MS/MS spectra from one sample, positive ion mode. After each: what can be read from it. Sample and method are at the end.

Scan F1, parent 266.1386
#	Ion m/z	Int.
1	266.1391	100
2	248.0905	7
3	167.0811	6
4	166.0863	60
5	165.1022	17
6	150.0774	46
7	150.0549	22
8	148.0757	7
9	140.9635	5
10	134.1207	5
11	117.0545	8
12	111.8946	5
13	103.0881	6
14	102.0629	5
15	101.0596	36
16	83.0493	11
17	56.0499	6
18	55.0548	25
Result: Tentative composition C14H20NO4+. Observed at 0.5 min.
Annotated peaks: 266.1391 precursor; 166.0863 C9H12NO2+; 150.0549 C8H8NO2+; 148.0757 C9H10NO+; 117.0545 C5H9O3+; 101.0596 C5H9O2+; 83.0493 C5H7O+; 56.0499 C3H6N+; 55.0548 C4H7+

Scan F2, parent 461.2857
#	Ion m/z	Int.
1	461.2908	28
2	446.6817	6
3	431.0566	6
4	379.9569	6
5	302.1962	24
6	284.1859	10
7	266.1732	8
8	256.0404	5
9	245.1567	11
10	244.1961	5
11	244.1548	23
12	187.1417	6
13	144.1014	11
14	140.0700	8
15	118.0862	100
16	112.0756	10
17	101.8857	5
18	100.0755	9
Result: By mass alone: 118.0862 C5H12NO2+, 112.0756 C6H10NO+, 100.0755 C5H10NO+. Candidate ion formulas, none certain: C22H41N2O8+ (score 0.25, explains 48%). Observed at 3.0 min.

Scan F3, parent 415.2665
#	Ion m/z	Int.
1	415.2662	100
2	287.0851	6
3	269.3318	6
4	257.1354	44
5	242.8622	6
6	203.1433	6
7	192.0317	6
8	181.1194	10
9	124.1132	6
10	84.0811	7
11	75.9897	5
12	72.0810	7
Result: By mass alone: 84.0811 C5H10N+, 72.0810 C4H10N+. Often a marker: 84.0811 (lysine or pipecolate immonium); isomers are possible. Observed at 3.3 min.

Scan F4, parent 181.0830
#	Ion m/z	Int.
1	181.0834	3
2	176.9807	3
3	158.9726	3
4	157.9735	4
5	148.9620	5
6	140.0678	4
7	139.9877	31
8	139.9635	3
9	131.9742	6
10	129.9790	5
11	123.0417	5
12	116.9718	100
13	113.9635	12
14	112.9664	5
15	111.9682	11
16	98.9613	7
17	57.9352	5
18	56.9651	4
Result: Reads as inorganic or metal-containing ion. This scan alone may not settle the call. Observed at 12.0 min.

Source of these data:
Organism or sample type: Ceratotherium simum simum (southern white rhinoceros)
Instrument: Q Exactive
Method: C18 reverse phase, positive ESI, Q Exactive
Sex: female
Setting: zoo
Latitude and longitude as deposited: 32.88 N, 117.23 W
Health: healthy
Extract: methanol-water (1:1)
Material: feces
Title: SD Zoo - Rhino fecal samples 2019
